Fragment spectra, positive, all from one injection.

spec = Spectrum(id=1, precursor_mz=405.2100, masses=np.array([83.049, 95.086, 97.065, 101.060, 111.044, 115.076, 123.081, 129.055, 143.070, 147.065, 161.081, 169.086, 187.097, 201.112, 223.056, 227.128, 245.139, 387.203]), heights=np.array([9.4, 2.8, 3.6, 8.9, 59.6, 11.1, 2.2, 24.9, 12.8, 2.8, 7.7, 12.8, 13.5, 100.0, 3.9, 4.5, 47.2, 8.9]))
Fragments with one fitting formula: 169.086 C9H13O3+, 143.070 C7H11O3+, 129.055 C6H9O3+, 115.076 C6H11O2+, 111.044 C6H7O2+. Formula: undetermined. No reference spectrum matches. Eluted at 487 s.

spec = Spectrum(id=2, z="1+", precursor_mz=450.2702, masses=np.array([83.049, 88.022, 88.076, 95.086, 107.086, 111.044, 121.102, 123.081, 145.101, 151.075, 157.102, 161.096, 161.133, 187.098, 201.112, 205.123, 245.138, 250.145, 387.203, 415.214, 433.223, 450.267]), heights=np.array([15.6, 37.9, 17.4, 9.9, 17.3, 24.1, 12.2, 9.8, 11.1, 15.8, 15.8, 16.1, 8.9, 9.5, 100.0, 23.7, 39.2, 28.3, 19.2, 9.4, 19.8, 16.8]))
Main product ions: 245.138 C12H21O5+, 205.123 C13H17O2+, 201.112 C10H17O4+, 111.044 C6H7O2+. Best ion formula, uncertain: C21H40NO9+. Eluted at 486 s.

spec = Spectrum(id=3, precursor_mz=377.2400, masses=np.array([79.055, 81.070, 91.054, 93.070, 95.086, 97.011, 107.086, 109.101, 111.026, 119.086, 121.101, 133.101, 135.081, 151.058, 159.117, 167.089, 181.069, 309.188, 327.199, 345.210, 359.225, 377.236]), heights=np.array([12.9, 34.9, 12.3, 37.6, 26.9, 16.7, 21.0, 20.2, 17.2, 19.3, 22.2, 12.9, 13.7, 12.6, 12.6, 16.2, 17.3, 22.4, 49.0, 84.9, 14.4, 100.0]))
Fragments with one fitting formula: 121.101 C9H13+, 107.086 C8H11+, 95.086 C7H11+, 93.070 C7H9+, 81.070 C6H9+. Formula: undetermined. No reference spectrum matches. Eluted at 497 s.

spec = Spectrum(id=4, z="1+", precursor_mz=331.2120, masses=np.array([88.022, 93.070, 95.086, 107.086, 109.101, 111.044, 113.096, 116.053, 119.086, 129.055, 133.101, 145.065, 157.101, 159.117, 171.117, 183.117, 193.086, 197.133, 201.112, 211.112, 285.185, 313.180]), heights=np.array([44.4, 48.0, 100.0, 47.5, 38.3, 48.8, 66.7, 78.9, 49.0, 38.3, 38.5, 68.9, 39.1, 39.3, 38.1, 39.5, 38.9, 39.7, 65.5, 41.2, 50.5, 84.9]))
Assigned ions: 201.112 C10H17O4+, 145.065 C10H9O+, 119.086 C9H11+, 113.096 C7H13O+, 111.044 C6H7O2+, 95.086 C7H11+. Best ion formula, uncertain: C17H31O6+. Eluted at 501 s.

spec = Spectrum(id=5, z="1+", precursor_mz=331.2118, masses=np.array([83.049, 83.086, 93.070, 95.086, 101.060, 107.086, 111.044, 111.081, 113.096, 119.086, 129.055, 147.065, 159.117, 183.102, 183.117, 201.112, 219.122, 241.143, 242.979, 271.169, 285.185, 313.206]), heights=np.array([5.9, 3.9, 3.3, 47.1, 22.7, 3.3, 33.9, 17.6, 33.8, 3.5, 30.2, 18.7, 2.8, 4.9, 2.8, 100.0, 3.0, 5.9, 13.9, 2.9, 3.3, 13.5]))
Assigned ions: 201.112 C10H17O4+, 111.044 C6H7O2+, 95.086 C7H11+. C17H31O6+; most likely C17H30O6 as [M+H]+. No structure assigned. Eluted at 479 s.

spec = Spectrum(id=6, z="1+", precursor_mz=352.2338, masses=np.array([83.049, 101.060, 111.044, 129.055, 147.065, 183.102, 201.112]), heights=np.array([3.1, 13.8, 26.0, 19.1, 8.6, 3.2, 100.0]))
Assigned ions: 129.055 C6H9O3+, 111.044 C6H7O2+. C16H34NO7+; most likely C16H30O7 as [M+NH4]+. No structure assigned. Much of the strong signal is not assigned to this ion. Eluted at 473 s.

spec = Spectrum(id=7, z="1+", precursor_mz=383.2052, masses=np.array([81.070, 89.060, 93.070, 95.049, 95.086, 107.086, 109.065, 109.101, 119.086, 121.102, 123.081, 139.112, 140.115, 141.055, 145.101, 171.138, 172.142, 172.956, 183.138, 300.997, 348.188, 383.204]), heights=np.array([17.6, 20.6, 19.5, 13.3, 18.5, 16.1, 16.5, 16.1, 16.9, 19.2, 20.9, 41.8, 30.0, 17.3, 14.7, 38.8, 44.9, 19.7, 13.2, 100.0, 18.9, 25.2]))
C18H32NaO7+; most likely C18H32O7 as [M+Na]+. No structure assigned. This ion alone may not settle the call. Eluted at 497 s.

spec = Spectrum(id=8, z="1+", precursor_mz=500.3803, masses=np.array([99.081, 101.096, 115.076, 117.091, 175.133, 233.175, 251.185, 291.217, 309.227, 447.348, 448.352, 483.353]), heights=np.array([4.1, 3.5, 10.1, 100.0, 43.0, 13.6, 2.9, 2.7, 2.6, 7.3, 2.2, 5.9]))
Main product ions: 175.133 C9H19O3+, 117.091 C6H13O2+. [M+NH4]+ of C24H50O9, probably PPG (8), CC(O)COC(C)COC(C)COC(C)COC(C)COC(C)COC(C)COC(C)CO. Likely class: Organooxygen compounds. Eluted at 464 s.
Possible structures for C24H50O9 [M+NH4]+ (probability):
- PPG (8), CC(O)COC(C)COC(C)COC(C)COC(C)COC(C)COC(C)COC(C)CO, p=77%
- OCCCOCCCOCCCOCCCOCCCOCCCOCCCOCCCO, p=5%
- CC(O)COC(C)COC(C)COC(C)COCC(C)OCC(C)OCC(C)OCC(C)O, p=4%
- none of these, p=14%

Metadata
Source given for the study: environmental samples
Mass spectrometer: Q Exactive
Preparation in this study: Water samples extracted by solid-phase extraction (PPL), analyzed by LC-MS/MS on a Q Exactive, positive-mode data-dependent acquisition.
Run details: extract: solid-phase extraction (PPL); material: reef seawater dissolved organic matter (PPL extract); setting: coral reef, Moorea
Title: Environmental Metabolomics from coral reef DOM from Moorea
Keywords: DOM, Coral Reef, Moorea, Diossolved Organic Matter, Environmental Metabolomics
